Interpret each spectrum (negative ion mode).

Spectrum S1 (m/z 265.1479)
strong (>30%): 265.148 [precursor]
medium (5-30%): 96.960 [HO4S- (C12H24 lost)]
weak (<5%): 79.957
Call: Dodecyl sulfate, CCCCCCCCCCCCOS(=O)(=O)O or a close isomer (C12H26O4S, [M-H]-). Class: Organic sulfuric acids and derivatives. Confidence 0.91. Collision energy 50.
Possible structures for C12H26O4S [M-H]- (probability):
  Dodecyl sulfate, CCCCCCCCCCCCOS(=O)(=O)O: 0.91
  not listed: 0.09

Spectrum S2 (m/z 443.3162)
strong (>30%): 399.327 [C27H43O2- (CO2 lost)] 443.317 [precursor]
medium (5-30%): 400.331
Call: Likely formula C28H44O4 ([M-H]-, ion C28H43O4-). Confidence 0.89. Collision energy 50.

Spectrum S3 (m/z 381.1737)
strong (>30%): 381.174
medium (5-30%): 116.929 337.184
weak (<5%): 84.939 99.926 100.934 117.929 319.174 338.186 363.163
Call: Reads as chromium adduct ion (CrC18H33O5-). Confidence 0.50. Collision energy 50.

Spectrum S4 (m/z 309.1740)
strong (>30%): 309.175 [precursor]
medium (5-30%): 96.960 [HO4S-]
weak (<5%): 79.957 95.953
Call: Likely C12-ae1s (tentative), CCCCCCCCCCCCOCCOS(=O)(=O)O or a close isomer (C14H30O5S, [M-H]-). Confidence 0.81. Collision energy 50.
Possible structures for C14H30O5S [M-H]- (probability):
  C12-ae1s (tentative), CCCCCCCCCCCCOCCOS(=O)(=O)O: 0.81
  not listed: 0.19

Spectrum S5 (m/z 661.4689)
strong (>30%): 661.466 [precursor]
medium (5-30%): 175.040 [C10H7O3-]
weak (<5%): 176.045 587.438
Call: Likely formula C39H66O8 ([M-H]-, ion C39H65O8-). Confidence 0.81. Collision energy 50.
Possible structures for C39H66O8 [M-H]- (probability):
  COc1cc(C=CC(=O)OCCCCCCCCCCCCCCCCCCCCCCCCCC(=O)OCC(O)CO)ccc1O: 0.28
  not listed: 0.72

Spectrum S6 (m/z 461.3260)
strong (>30%): 461.327 [precursor]
weak (<5%): 133.029 [C8H5O2-] 446.310
Call: Tentative composition C28H45O5-. Another ion of the same compound would help confirm this. Confidence 0.63. Collision energy 50.

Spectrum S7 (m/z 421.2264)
strong (>30%): 421.226 [precursor]
medium (5-30%): 80.965 [HO3S-]
weak (<5%): 82.960
Call: Tentatively Docusate, CCCCC(CC)COC(=O)CC(C(=O)OCC(CC)CCCC)S(=O)(=O)O (C20H38O7S, [M-H]-). Confidence 0.52. Collision energy 50.
Possible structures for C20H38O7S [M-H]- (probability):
  Docusate, CCCCC(CC)COC(=O)CC(C(=O)OCC(CC)CCCC)S(=O)(=O)O: 0.52
  CC(COC(=O)CC(C(=O)OCC(C)CC(C)(C)C)S(=O)(=O)O)CC(C)(C)C: 0.09
  1,4-dioctoxy-1,4-dioxobutane-2-sulfonic acid, CCCCCCCCOC(=O)CC(C(=O)OCCCCCCCC)S(=O)(=O)O: 0.07
  CC(C)CCCC(C)OC(=O)CC(C(=O)OC(C)CCCC(C)C)S(=O)(=O)O: 0.04
  1,4-di(octan-4-yloxy)-1,4-dioxobutane-2-sulfonic acid, CCCCC(CCC)OC(=O)CC(C(=O)OC(CCC)CCCC)S(=O)(=O)O: 0.04
  not listed: 0.24

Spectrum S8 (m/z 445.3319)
strong (>30%): 445.333 [precursor]
medium (5-30%): 133.029 [C8H5O2-] 430.310 [C27H42O4-•]
weak (<5%): 105.034 [C7H5O-] 134.033 177.019 [C9H5O4-] 431.312
Call: Tentatively octadecyl (E)-3-(4-hydroxy-3-methoxyphenyl)prop-2-enoate, CCCCCCCCCCCCCCCCCCOC(=O)C=Cc1ccc(O)c(OC)c1 or a related isomer (C28H46O4, [M-H]-). Confidence 0.52. Collision energy 50.
Possible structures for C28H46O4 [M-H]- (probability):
  octadecyl (E)-3-(3-hydroxy-4-methoxyphenyl)prop-2-enoate, CCCCCCCCCCCCCCCCCCOC(=O)C=Cc1ccc(OC)c(O)c1: 0.14
  COc1cc(C=CC(=O)OCCCCCCCCCCCCCCCC(C)C)ccc1O: 0.09
  octadecyl (E)-3-(4-hydroxy-3-methoxyphenyl)prop-2-enoate, CCCCCCCCCCCCCCCCCCOC(=O)C=Cc1ccc(O)c(OC)c1: 0.08
  not listed: 0.69

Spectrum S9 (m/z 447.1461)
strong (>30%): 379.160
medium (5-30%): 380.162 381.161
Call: Tentative composition C21H28NaO7S-. Another ion of the same compound would help confirm this.

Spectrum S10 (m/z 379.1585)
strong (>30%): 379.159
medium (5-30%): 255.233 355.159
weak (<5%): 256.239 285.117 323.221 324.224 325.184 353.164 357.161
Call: Tentative composition C20H27O5S-. A better scan would help confirm this.

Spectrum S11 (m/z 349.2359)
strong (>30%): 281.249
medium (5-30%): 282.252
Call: Tentative composition C21H33O4-. Confidence 0.72.

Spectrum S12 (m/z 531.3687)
strong (>30%): 531.369 [precursor]
medium (5-30%): 175.040 [C10H7O3-]
weak (<5%): 134.037 [C8H6O2-•] 160.017 355.323 [C22H43O3- (C10H8O3 lost)]
Call: Likely formula C32H52O6 ([M-H]-, ion C32H51O6-). Confidence 0.73. Collision energy 50.
Possible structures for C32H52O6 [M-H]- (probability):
  COc1cc(C=CC(=O)OCCCCCCCCCCCCCCCCCCCCCC(=O)O)ccc1O: 0.14
  not listed: 0.86

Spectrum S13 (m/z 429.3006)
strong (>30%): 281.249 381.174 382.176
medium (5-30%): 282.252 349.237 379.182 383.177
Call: Tentative composition C27H41O4-. May be an in-source fragment. Much of the strong signal is not assigned to this ion.

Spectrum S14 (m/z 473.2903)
strong (>30%): 473.291 [precursor]
medium (5-30%): 155.072 [C8H11O3-]
weak (<5%): 109.066 [C7H9O-] 137.064 429.302 [C27H41O4- (CO2 lost)]
Call: Tentative composition C28H41O6-. Confidence 0.83. Collision energy 50.

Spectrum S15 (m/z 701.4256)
strong (>30%): 633.438 [C37H61O8- (CHNaO2 lost)] 634.440
medium (5-30%): 635.444
Call: Tentative composition C38H62NaO10-. Another ion of the same compound would help confirm this. Confidence 0.61.

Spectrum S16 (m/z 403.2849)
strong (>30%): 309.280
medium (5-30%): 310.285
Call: Composition C25H39O4-; not identified further. A better scan would help confirm this.

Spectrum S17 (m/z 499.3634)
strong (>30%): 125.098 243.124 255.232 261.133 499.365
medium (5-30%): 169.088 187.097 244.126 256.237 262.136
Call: Composition C28H51O7-; not identified further. Collision energy 50.

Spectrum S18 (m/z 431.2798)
strong (>30%): 403.285 [C25H39O4- (CO lost)] 431.279 [precursor]
medium (5-30%): 117.035 [C8H5O-] 118.042 [C8H6O-•] 145.014 [C5H5O5-] 145.029 [C9H5O2-] 404.287
weak (<5%): 119.047
Call: Tentative composition C26H39O5-. Confidence 0.86. Collision energy 50.

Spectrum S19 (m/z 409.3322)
strong (>30%): 365.343 [C24H45O2- (CO2 lost)] 366.345 393.280 409.332 [precursor]
Call: Likely formula C25H46O4 ([M-H]-, ion C25H45O4-). Confidence 0.89. Collision energy 50.

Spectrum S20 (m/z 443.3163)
strong (>30%): 297.244 [C18H33O3- (C10H10O lost)]
medium (5-30%): 298.247
Call: Tentative composition C28H43O4-. Confidence 0.77.

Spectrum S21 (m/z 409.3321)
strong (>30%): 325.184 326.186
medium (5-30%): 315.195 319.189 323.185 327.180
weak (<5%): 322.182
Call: Composition C25H45O4-; not identified further. A better scan would help confirm this. Much of the strong signal is not assigned to this ion.

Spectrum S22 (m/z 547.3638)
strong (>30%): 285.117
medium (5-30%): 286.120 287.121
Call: Composition C32H51O7-; not identified further. A better scan would help confirm this. Much of the strong signal is not assigned to this ion.

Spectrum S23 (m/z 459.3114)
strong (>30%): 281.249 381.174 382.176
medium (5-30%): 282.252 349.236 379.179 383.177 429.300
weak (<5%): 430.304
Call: Tentative composition C28H43O5-. Much of the strong signal is not assigned to this ion.

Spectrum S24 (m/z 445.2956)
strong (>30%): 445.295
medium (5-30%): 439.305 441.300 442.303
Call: Tentative composition C27H41O5-.

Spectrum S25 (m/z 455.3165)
strong (>30%): 411.326 [C28H43O2- (CO2 lost)] 412.330 455.316 [precursor]
medium (5-30%): 109.066 [C7H9O-] 395.295 [C27H39O2- (C2H4O2 lost)]
weak (<5%): 413.341
Call: Likely formula C29H44O4 ([M-H]-, ion C29H43O4-). Confidence 0.70. Collision energy 50.

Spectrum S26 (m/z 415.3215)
strong (>30%): 415.322 [precursor]
medium (5-30%): 117.034 [C8H5O-] 145.029 [C9H5O2-]
weak (<5%): 118.041 119.050 [C8H7O-]
Call: Tentatively Octadecyl cis-p-coumarate, CCCCCCCCCCCCCCCCCCOC(=O)C=Cc1ccc(O)cc1 or a related isomer (C27H44O3, [M-H]-). Confidence 0.51. Collision energy 50.
Possible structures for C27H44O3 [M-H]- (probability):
  Octadecyl cis-p-coumarate, CCCCCCCCCCCCCCCCCCOC(=O)C=Cc1ccc(O)cc1: 0.51
  not listed: 0.49

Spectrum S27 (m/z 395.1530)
strong (>30%): 315.196 [C20H27O3- (SO3 lost)] 395.153 [precursor]
medium (5-30%): 316.200
Call: Tentative composition C20H27O6S-. Confidence 0.54. Collision energy 50.

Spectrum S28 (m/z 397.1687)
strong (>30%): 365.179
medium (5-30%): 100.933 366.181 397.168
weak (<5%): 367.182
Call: Tentative composition C23H26ClN2O2-. Collision energy 50.

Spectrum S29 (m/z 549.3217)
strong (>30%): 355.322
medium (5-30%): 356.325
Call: Composition C34H45O6-; not identified further. A better scan would help confirm this.

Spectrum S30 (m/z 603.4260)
strong (>30%): 603.427 [precursor]
medium (5-30%): 145.030 [C9H5O2-] 511.378 [C33H51O4- (C3H8O3 lost)] 529.392
weak (<5%): 163.040 [C9H7O3-] 383.351 512.380 530.392
Call: Tentative composition C36H59O7-. Confidence 0.74. Collision energy 50.

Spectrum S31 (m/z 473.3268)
strong (>30%): 429.338 [C28H45O3- (CO2 lost)] 473.327 [precursor]
medium (5-30%): 343.301 [C24H39O- (C5H6O4 lost)] 430.338
Call: Likely formula C29H46O5 ([M-H]-, ion C29H45O5-). Confidence 0.89. Collision energy 50.
Possible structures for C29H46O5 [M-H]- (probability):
  CC(C)CCCC(C)C1CCC2C3CC=C4CC(O)CC(C(=O)O)(C(=O)O)C4(C)C3CCC12C: 0.06
  CC(C)CCCC(C)C1CCC2C3CC(C(=O)O)C(=O)C(CCC4(C)OCCO4)=C3CCC12C: 0.04
  not listed: 0.90

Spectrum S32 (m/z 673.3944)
strong (>30%): 605.406 [C35H57O8- (CHNaO2 lost)] 606.409
medium (5-30%): 607.413
Call: Tentative composition C36H58NaO10-. Another ion of the same compound would help confirm this. Confidence 0.65.

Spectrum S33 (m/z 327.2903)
strong (>30%): 327.290 [precursor]
medium (5-30%): 281.285 [C19H37O- (CH2O2 lost)]
weak (<5%): 282.288
Call: Composition C20H39O3-; not identified further. Class: Fatty Acyls. Confidence 1.00. Collision energy 50.

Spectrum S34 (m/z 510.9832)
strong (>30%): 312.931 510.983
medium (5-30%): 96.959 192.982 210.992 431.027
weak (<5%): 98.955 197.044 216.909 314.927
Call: Likely inorganic or metal-containing ion. Confidence 0.65. Collision energy 50.
